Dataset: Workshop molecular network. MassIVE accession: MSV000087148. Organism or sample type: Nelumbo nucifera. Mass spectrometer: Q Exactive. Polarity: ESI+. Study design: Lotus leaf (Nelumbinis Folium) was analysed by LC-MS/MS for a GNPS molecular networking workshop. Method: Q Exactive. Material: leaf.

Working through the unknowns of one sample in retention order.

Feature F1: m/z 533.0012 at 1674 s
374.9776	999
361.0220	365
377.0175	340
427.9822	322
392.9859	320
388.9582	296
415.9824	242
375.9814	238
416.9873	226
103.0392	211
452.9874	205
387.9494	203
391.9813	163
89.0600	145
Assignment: Reads as inorganic or metal-containing ion. Estimated probability 0.80.

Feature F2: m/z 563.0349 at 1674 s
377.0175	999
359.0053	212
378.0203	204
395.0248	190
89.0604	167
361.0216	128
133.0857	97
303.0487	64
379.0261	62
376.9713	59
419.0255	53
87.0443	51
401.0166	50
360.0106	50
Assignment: Low-mass fragments fit 133.0857 C6H13O3+, 87.0443 C4H7O2+.

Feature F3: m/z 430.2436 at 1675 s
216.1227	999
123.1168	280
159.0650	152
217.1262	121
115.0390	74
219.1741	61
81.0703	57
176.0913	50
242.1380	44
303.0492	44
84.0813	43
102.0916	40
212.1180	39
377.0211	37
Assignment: [M+H]+ of C21H35NO8, probably COC(=O)CCC(=O)OCCN1C(C)(C)CC(OC(=O)CCC(=O)OC)CC1(C)C. Estimated probability 0.77.
Chance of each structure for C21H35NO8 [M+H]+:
COC(=O)CCC(=O)OCCN1C(C)(C)CC(OC(=O)CCC(=O)OC)CC1(C)C: 0.77
none of these: 0.23
Peak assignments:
242.1380 = C12H20NO4+
219.1741 = C15H23O+
216.1227 = C10H18NO4+
176.0913 = C7H14NO4+
159.0650 = C7H11O4+ (*CCOC(=O)CCC(=O)OC)
123.1168 = C9H15+
115.0390 = C5H7O3+ (*C(=O)CCC(=O)OC)
84.0813 = C5H10N+ tetrahydropyridinium (piperidine type)
81.0703 = C6H9+

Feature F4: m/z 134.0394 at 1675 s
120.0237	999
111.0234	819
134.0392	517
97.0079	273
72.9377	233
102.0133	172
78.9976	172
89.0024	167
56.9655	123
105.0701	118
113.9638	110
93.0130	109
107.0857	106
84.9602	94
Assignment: Mass differences fit CH4O to 102.0133.

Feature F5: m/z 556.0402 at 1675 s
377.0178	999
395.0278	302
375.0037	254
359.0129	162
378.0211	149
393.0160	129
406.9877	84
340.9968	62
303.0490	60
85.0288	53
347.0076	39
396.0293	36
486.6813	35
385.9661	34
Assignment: Low-mass fragments fit 85.0288 C4H5O2+. Ranked ion formulas (unconfirmed): C27H16ClNNaO9+ 0.13.

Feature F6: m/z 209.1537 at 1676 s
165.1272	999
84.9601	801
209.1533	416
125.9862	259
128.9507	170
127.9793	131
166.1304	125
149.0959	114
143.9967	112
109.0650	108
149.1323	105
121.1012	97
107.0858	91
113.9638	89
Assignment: Ion formula probably C13H21O2+.

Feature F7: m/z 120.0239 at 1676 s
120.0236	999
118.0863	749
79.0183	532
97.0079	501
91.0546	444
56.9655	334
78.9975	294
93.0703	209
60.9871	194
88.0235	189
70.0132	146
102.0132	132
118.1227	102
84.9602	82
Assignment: Mass differences fit H2O to 102.0132.

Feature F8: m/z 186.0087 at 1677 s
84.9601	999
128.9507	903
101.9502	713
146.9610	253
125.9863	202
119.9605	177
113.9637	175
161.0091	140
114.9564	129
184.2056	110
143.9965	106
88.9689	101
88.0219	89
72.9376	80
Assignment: Reads as inorganic or metal-containing ion. Estimated probability 0.80.

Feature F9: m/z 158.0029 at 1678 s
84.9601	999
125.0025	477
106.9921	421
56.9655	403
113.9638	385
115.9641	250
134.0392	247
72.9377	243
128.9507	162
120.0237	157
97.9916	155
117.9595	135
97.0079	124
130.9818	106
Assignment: Reads as inorganic or metal-containing ion. Estimated probability 0.80.

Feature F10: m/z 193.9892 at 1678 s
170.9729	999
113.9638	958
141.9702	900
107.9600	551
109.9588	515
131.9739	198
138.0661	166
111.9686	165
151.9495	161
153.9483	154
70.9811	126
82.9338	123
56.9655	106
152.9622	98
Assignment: Reads as inorganic or metal-containing ion. Estimated probability 0.80.

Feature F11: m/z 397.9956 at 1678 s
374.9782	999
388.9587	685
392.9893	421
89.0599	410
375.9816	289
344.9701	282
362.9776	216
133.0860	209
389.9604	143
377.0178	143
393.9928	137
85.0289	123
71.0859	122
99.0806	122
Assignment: Reads as inorganic or metal-containing ion. Estimated probability 0.80.

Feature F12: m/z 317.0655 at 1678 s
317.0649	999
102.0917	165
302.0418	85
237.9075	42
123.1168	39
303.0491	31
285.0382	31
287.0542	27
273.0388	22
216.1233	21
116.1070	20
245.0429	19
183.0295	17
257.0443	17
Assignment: Ion formula C16H13O7+; adduct and structure open.

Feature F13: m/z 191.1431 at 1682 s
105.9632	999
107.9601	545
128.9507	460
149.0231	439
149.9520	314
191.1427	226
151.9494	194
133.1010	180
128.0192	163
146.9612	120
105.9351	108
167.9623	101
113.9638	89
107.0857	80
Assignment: Ion formula probably C13H19O+. Much of the strong signal is not assigned to this ion.

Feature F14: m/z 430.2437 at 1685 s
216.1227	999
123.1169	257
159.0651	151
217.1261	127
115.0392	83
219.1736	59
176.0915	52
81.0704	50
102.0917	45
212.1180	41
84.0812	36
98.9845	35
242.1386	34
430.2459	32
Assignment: [M+H]+ of C21H35NO8, probably COC(=O)CCC(=O)OCCN1C(C)(C)CC(OC(=O)CCC(=O)OC)CC1(C)C. Likely class: Carboxylic acids and derivatives. Estimated probability 0.77.
Chance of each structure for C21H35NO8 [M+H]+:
COC(=O)CCC(=O)OCCN1C(C)(C)CC(OC(=O)CCC(=O)OC)CC1(C)C: 0.77
none of these: 0.23
Peak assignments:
430.2459 = C21H36NO8+ (precursor)
219.1736 = C15H23O+
216.1227 = C10H18NO4+
176.0915 = C7H14NO4+
159.0651 = C7H11O4+ (*CCOC(=O)CCC(=O)OC)
123.1169 = C9H15+
115.0392 = C5H7O3+ (*C(=O)CCC(=O)OC)
102.0917 = C5H12NO+
81.0704 = C6H9+

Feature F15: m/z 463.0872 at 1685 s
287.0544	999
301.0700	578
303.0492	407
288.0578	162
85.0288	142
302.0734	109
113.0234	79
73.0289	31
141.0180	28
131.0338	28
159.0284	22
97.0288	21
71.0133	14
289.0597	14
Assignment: Ion formula probably C21H19O12+. The call may need more than this one scan. Estimated probability 0.59.
Chance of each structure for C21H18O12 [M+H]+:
Kaempferol 3-glucuronide, O=C(O)C1OC(Oc2c(-c3ccc(O)cc3)oc3cc(O)cc(O)c3c2=O)C(O)C(O)C1O: 0.10
O=CC(O)C(O)C(O)C(O)C(=O)Oc1c(-c2ccc(O)cc2)oc2cc(O)cc(O)c2c1=O: 0.03
none of these: 0.87
Peak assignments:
301.0700 = C16H13O6+
287.0544 = C15H11O6+
113.0234 = C5H5O3+
85.0288 = C4H5O2+

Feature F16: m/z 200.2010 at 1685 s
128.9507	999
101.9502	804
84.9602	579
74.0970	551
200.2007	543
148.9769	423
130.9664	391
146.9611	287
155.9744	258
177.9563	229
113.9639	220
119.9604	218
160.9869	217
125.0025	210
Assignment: Likely formula C12H25NO ([M+H]+, ion C12H26NO+). Much of the strong signal is not assigned to this ion.

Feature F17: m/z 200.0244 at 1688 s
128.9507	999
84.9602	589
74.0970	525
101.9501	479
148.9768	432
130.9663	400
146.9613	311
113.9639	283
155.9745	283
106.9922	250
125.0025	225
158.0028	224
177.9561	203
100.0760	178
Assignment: Reads as inorganic or metal-containing ion. Estimated probability 0.80.

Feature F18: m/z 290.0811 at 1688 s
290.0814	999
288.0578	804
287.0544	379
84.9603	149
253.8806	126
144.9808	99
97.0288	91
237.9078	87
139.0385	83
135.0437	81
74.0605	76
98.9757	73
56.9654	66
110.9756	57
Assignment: Low-mass fragments fit 97.0288 C5H5O2+, 74.0605 C3H8NO+.

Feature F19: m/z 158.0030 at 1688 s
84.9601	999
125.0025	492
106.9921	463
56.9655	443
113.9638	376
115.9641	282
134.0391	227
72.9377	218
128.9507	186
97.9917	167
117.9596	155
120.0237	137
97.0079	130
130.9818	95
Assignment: Reads as inorganic or metal-containing ion. Estimated probability 0.80.

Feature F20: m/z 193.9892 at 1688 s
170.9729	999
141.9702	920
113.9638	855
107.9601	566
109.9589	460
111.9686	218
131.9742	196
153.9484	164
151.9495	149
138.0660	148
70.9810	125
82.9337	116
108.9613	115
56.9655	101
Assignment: Reads as inorganic or metal-containing ion. Estimated probability 0.80.

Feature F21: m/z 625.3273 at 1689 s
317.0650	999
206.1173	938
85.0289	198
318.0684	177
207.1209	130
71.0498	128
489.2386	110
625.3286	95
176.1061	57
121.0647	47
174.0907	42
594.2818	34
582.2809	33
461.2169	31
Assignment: Ion formula C38H45N2O6+; adduct and structure open. Estimated probability 1.00.
Peak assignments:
625.3286 = C38H45N2O6+ (precursor)
489.2386 = C29H33N2O5+
206.1173 = C12H16NO2+
174.0907 = C11H12NO+
121.0647 = C8H9O+
85.0289 = C4H5O2+
71.0498 = C4H7O+

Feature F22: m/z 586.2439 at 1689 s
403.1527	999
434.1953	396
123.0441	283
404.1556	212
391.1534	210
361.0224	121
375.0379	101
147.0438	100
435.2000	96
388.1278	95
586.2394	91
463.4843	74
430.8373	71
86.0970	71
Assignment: Likely formula C34H35NO8 ([M+H]+, ion C34H36NO8+).

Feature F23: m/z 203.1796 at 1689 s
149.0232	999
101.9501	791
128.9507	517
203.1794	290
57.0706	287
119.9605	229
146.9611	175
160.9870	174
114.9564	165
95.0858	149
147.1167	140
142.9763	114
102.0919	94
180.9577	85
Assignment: Ion formula probably C15H23+. Much of the strong signal is not assigned to this ion.

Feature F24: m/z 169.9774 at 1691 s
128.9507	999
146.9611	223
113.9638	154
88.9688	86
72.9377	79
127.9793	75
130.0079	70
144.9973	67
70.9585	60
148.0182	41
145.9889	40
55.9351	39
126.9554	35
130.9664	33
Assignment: Reads as inorganic or metal-containing ion. Estimated probability 0.80.

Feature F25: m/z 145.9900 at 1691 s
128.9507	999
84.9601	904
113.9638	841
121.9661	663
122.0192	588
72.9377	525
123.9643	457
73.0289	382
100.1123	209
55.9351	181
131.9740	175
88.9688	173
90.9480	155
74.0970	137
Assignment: Reads as inorganic or metal-containing ion. Estimated probability 0.80.

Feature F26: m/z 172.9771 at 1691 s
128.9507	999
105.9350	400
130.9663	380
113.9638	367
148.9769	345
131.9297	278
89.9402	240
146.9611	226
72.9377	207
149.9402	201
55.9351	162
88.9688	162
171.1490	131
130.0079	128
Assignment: Reads as inorganic or metal-containing ion. Estimated probability 0.80.

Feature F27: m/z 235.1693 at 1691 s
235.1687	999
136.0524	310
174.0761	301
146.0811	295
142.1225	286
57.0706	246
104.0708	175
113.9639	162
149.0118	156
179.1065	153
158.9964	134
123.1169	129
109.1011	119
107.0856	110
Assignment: Likely formula C15H22O2 ([M+H]+, ion C15H23O2+).

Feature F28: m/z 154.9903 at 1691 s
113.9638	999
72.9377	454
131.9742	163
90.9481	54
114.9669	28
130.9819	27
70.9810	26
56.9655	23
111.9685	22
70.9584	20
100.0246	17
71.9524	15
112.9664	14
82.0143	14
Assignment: Reads as inorganic or metal-containing ion. Estimated probability 0.80.

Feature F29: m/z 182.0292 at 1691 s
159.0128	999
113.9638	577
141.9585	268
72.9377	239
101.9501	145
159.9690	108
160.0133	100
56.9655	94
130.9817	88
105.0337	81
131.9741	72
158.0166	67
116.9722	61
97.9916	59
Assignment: Reads as inorganic or metal-containing ion. Estimated probability 0.80.
